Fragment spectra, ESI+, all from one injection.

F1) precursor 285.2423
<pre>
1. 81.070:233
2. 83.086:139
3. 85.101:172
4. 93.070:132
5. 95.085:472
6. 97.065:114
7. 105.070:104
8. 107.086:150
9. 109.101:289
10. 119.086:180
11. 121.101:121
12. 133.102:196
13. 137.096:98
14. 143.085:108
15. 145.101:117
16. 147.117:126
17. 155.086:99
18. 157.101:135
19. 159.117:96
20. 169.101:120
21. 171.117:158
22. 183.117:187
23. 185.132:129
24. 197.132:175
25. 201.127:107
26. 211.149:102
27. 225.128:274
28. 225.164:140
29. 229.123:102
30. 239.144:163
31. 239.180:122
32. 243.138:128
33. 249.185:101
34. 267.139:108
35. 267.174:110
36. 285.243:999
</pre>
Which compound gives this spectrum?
Best ion formula, uncertain: C17H33O3+. Retention time: 570 s.

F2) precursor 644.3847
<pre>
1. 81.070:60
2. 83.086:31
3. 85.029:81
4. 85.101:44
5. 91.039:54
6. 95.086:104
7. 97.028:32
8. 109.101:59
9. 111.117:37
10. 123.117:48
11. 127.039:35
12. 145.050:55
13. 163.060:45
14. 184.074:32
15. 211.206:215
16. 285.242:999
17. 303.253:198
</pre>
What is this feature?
Best ion formula, uncertain: C29H58NO14+. Retention time: 571 s.
Peaks: m/z 303.253 C17H35O4+; m/z 285.242 C17H33O3+; m/z 211.206 C14H27O+; m/z 163.060 C6H11O5+; m/z 145.050 C6H9O4+; m/z 123.117 C9H15+; m/z 109.101 C8H13+; m/z 95.086 C7H11+; m/z 91.039 C3H7O3+; m/z 85.101 C6H13+; m/z 85.029 C4H5O2+; m/z 81.070 C6H9+

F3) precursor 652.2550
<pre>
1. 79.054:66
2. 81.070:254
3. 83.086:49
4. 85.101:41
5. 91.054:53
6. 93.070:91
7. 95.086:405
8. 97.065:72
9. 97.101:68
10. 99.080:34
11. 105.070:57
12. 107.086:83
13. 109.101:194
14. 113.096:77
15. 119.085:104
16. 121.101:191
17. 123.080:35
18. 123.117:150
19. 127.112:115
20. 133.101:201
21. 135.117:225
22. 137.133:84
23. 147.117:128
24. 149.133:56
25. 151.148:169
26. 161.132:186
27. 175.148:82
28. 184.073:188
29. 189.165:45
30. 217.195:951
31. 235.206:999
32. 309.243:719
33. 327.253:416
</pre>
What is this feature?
Fragments with one fitting formula: 161.132 C12H17+, 151.148 C11H19+, 149.133 C11H17+, 147.117 C11H15+, 137.133 C10H17+, 135.117 C10H15+, 127.112 C8H15O+, 123.117 C9H15+, 121.101 C9H13+, 119.085 C9H11+, 113.096 C7H13O+, 109.101 C8H13+, 107.086 C8H11+, 105.070 C8H9+, 97.101 C7H13+, 97.065 C6H9O+, 95.086 C7H11+, 93.070 C7H9+, 91.054 C7H7+, 81.070 C6H9+, 79.054 C6H7+. Ranked ion formulas (unconfirmed): C38H38NO9+ (score 0.14, explains 100%). Retention time: 572 s.

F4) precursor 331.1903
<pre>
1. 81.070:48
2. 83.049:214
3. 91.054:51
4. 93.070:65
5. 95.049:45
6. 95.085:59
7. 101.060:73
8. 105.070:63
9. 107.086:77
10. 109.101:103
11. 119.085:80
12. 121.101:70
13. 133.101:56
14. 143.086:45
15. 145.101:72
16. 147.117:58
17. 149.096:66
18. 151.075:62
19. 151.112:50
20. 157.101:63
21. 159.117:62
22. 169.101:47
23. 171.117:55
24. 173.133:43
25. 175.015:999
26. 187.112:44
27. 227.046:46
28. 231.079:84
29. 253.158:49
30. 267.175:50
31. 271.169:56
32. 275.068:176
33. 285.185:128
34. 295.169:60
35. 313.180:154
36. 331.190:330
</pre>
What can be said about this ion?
The ion is C20H27O4+. Retention time: 574 s.

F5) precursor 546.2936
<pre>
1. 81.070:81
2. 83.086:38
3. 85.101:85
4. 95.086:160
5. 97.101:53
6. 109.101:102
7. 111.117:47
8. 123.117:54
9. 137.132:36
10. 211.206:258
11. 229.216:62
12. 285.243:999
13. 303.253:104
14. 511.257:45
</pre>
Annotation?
A weak lead: SQMG 14:0, C23H44O11S, [M+NH4]+. Confidence 0.67. Retention time: 576 s.
Peaks: m/z 511.257 C23H43O10S+ loss of H2O + NH3; m/z 303.253 C17H35O4+; m/z 285.243 C17H33O3+; m/z 229.216 C14H29O2+; m/z 211.206 C14H27O+; m/z 123.117 C9H15+; m/z 111.117 C8H15+; m/z 109.101 C8H13+; m/z 97.101 C7H13+; m/z 95.086 C7H11+; m/z 85.101 C6H13+; m/z 81.070 C6H9+

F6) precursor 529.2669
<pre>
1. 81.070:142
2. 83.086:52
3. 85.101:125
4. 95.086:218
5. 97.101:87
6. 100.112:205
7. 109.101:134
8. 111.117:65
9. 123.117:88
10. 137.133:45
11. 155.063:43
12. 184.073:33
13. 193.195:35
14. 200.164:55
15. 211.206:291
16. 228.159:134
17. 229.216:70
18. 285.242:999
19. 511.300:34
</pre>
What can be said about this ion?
Probably SQMG 14:0, C23H44O11S, as [M+H]+. Confidence 0.81. Retention time: 577 s.
Peaks: m/z 285.242 C17H33O3+; m/z 229.216 C14H29O2+; m/z 211.206 C14H27O+; m/z 137.133 C10H17+; m/z 123.117 C9H15+; m/z 111.117 C8H15+; m/z 109.101 C8H13+; m/z 97.101 C7H13+; m/z 95.086 C7H11+; m/z 85.101 C6H13+; m/z 83.086 C6H11+; m/z 81.070 C6H9+

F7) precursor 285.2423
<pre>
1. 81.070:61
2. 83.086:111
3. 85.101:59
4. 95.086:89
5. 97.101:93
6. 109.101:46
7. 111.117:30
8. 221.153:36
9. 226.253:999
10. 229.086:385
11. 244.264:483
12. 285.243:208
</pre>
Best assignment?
The ion is C17H33O3+. This scan alone may not settle the call. Much of the strong signal is not assigned to this ion. Retention time: 577 s.

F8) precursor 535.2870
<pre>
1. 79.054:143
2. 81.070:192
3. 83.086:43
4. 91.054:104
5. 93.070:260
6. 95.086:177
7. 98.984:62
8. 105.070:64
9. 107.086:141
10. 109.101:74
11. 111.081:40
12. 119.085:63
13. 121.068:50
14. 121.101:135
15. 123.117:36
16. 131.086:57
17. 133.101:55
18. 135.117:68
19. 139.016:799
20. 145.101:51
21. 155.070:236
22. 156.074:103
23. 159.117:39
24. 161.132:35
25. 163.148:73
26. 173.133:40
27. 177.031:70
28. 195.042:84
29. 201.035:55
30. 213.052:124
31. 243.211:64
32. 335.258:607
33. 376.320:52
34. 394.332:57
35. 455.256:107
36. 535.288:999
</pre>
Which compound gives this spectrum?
Ion C27H44NaO9+, likely [M+Na]+ of C27H44O9; structure open. Another ion of the same compound would help confirm this. Confidence 0.89. Retention time: 589 s.
Peaks: m/z 535.288 C27H44NaO9+ (precursor); m/z 335.258 C21H35O3+; m/z 243.211 C18H27+; m/z 213.052 C11H10NaO3+; m/z 173.133 C13H17+; m/z 163.148 C12H19+; m/z 161.132 C12H17+; m/z 159.117 C12H15+; m/z 155.070 C8H11O3+; m/z 135.117 C10H15+; m/z 131.086 C10H11+; m/z 123.117 C9H15+; m/z 121.101 C9H13+; m/z 119.085 C9H11+; m/z 111.081 C7H11O+; m/z 109.101 C8H13+; m/z 107.086 C8H11+; m/z 105.070 C8H9+; m/z 95.086 C7H11+; m/z 93.070 C7H9+; m/z 91.054 C7H7+; m/z 83.086 C6H11+; m/z 81.070 C6H9+; m/z 79.054 C6H7+

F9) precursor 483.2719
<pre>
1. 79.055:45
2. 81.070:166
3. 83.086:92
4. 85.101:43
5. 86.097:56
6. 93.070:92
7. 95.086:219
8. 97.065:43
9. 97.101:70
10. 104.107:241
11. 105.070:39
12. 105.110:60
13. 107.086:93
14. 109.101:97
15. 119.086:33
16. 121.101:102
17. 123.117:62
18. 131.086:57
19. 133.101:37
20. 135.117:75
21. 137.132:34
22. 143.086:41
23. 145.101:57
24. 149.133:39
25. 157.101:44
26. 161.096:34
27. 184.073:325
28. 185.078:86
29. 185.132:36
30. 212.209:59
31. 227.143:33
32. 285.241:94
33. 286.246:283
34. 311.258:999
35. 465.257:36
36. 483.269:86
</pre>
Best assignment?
Fragments with one fitting formula: 135.117 C10H15+, 131.086 C10H11+, 123.117 C9H15+, 121.101 C9H13+, 109.101 C8H13+, 107.086 C8H11+, 104.107 C5H14NO+, 97.101 C7H13+, 95.086 C7H11+, 93.070 C7H9+, 86.097 C5H12N+, 83.086 C6H11+, 81.070 C6H9+. Retention time: 598 s.

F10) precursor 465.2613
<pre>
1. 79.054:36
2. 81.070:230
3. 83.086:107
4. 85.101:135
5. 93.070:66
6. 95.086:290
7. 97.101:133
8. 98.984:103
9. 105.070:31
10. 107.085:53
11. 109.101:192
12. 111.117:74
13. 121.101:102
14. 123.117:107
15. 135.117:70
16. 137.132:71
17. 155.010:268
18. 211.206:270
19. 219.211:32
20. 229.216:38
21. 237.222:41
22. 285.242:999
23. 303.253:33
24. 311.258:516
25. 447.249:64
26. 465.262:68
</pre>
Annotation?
A weak lead: LPG 16:1, C22H43O9P, [M+H-H2O]+. Confidence 0.57. Retention time: 606 s.
Peaks: m/z 465.262 C22H42O8P+ (precursor); m/z 311.258 C19H35O3+; m/z 285.242 C17H33O3+; m/z 237.222 C16H29O+; m/z 211.206 C14H27O+; m/z 155.010 C3H8O5P+; m/z 137.132 C10H17+; m/z 135.117 C10H15+; m/z 123.117 C9H15+; m/z 121.101 C9H13+; m/z 111.117 C8H15+; m/z 109.101 C8H13+; m/z 107.085 C8H11+; m/z 98.984 H4O4P+; m/z 97.101 C7H13+; m/z 95.086 C7H11+; m/z 93.070 C7H9+; m/z 85.101 C6H13+; m/z 83.086 C6H11+; m/z 81.070 C6H9+

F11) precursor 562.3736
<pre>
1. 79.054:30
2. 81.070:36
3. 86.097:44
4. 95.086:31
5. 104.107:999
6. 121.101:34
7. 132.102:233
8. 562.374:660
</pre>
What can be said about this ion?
Tentatively LDGCC 22:6, CCC=CCC=CCC=CCC=CCC=CCC=CCCC(=O)OCC(O)COC(OCC[N+](C)(C)C)C(=O)[O-] or a related isomer (C32H51NO7, [M+H]+). Confidence 0.65. Retention time: 610 s.
Structure candidates for C32H51NO7 [M+H]+, most likely first: LDGCC 22:6, CCC=CCC=CCC=CCC=CCC=CCC=CCCC(=O)OCC(O)COC(OCC[N+](C)(C)C)C(=O)[O-] (0.65); CCC=CCC=CCC=CCC=CCC=CCC=CCCC(=O)OC(CO)COC(OCC[N+](C)(C)C)C(=O)[O-] (in silico) (0.03); none of these (0.32)
Peaks: m/z 562.374 C32H52NO7+ (precursor); m/z 132.102 C6H14NO2+; m/z 104.107 C5H14NO+; m/z 86.097 C5H12N+

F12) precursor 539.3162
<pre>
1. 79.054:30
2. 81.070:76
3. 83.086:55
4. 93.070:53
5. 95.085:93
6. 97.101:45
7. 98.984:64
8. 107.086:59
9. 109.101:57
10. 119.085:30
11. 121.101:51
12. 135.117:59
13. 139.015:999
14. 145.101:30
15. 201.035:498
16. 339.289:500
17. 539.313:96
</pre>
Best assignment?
Best ion formula, uncertain: C26H52O7PS+. Confidence 0.61. Retention time: 620 s.
Peaks: m/z 539.313 C26H52O7PS+ (precursor); m/z 339.289 C21H39O3+; m/z 201.035 C5H14O4PS+; m/z 139.015 C3H8O4P+; m/z 135.117 C10H15+; m/z 121.101 C9H13+; m/z 109.101 C8H13+; m/z 107.086 C8H11+; m/z 98.984 H4O4P+; m/z 97.101 C7H13+; m/z 95.085 C7H11+; m/z 93.070 C7H9+; m/z 83.086 C6H11+; m/z 81.070 C6H9+

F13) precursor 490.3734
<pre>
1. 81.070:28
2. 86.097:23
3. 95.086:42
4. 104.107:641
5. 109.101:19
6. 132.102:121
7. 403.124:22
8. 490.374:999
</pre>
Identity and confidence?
[M+H]+ of C26H51NO7; probably LDGCC 16:0, CCCCCCCCCCCCCCCC(=O)OCC(O)COC(OCC[N+](C)(C)C)C(=O)[O-] or a near isomer. Confidence 0.80. Retention time: 629 s.
Structure candidates for C26H51NO7 [M+H]+, most likely first: LDGCC 16:0, CCCCCCCCCCCCCCCC(=O)OCC(O)COC(OCC[N+](C)(C)C)C(=O)[O-] (0.80); none of these (0.20)
Peaks: m/z 490.374 C26H52NO7+ (precursor); m/z 132.102 C6H14NO2+; m/z 104.107 C5H14NO+; m/z 95.086 C7H11+; m/z 81.070 C6H9+

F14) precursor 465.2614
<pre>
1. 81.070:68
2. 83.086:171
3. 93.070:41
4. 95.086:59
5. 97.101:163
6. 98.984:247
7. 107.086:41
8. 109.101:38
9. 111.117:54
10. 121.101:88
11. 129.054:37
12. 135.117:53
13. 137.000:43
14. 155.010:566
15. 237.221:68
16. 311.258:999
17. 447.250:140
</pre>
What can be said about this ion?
Best ion formula, uncertain: C22H42O8P+. Confidence 0.81. Retention time: 630 s.
Peaks: m/z 447.250 C22H40O7P+ loss of H2O; m/z 311.258 C19H35O3+; m/z 237.221 C16H29O+; m/z 155.010 C3H8O5P+; m/z 137.000 C3H6O4P+; m/z 135.117 C10H15+; m/z 121.101 C9H13+; m/z 111.117 C8H15+; m/z 107.086 C8H11+; m/z 98.984 H4O4P+; m/z 97.101 C7H13+; m/z 95.086 C7H11+; m/z 93.070 C7H9+; m/z 83.086 C6H11+; m/z 81.070 C6H9+

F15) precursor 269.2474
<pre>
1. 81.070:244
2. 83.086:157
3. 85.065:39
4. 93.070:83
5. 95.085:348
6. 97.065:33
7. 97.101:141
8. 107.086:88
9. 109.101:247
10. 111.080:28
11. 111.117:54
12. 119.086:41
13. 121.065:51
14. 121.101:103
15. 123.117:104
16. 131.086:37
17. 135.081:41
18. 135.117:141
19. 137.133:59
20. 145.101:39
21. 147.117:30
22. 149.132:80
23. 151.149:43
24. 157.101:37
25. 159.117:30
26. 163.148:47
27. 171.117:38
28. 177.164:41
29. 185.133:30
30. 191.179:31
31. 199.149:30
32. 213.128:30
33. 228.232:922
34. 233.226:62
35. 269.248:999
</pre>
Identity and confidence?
The ion is C17H33O2+. Confidence 1.00. Retention time: 647 s.
Peaks: m/z 269.248 C17H33O2+ (precursor); m/z 233.226 C17H29+ loss of 2 H2O; m/z 151.149 C11H19+; m/z 137.133 C10H17+; m/z 135.117 C10H15+; m/z 123.117 C9H15+; m/z 121.101 C9H13+; m/z 119.086 C9H11+; m/z 111.117 C8H15+; m/z 109.101 C8H13+; m/z 107.086 C8H11+; m/z 97.101 C7H13+; m/z 95.085 C7H11+; m/z 93.070 C7H9+; m/z 85.065 C5H9O+; m/z 83.086 C6H11+; m/z 81.070 C6H9+

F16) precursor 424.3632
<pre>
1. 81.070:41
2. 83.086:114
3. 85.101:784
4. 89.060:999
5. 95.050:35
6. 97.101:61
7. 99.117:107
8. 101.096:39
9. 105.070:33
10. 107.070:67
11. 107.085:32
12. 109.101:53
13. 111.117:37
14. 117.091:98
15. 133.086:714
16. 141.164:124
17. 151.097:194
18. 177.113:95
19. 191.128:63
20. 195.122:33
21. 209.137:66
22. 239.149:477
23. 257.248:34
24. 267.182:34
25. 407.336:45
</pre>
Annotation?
[M+NH4]+ of C22H46O6; probably Laureth-5, CCCCCCCCCCCCOCCOCCOCCOCCOCCO or a near isomer. Confidence 0.79. Retention time: 652 s.
Structure candidates for C22H46O6 [M+NH4]+, most likely first: Laureth-5, CCCCCCCCCCCCOCCOCCOCCOCCOCCO (0.79); none of these (0.21)
Peaks: m/z 407.336 C22H47O6+ loss of NH3; m/z 239.149 C10H23O6+; m/z 209.137 C9H21O5+; m/z 191.128 C9H19O4+; m/z 151.097 C6H15O4+; m/z 141.164 C10H21+; m/z 117.091 C6H13O2+; m/z 109.101 C8H13+; m/z 107.070 C4H11O3+; m/z 99.117 C7H15+; m/z 97.101 C7H13+; m/z 85.101 C6H13+; m/z 83.086 C6H11+; m/z 81.070 C6H9+

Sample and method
Source given for the study: environmental samples
Instrument: Q Exactive
Study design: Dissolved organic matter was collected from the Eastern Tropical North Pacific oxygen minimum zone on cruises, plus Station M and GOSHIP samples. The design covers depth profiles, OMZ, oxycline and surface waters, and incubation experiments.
Latitude and longitude as deposited: 18.50 N, 108.50 W
Extract: solid phase extraction (PPL), methanol
Setting: Surface
Material: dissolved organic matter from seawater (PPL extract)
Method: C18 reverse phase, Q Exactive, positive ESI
Title: Lab ETNP 2017 and 2018
Repository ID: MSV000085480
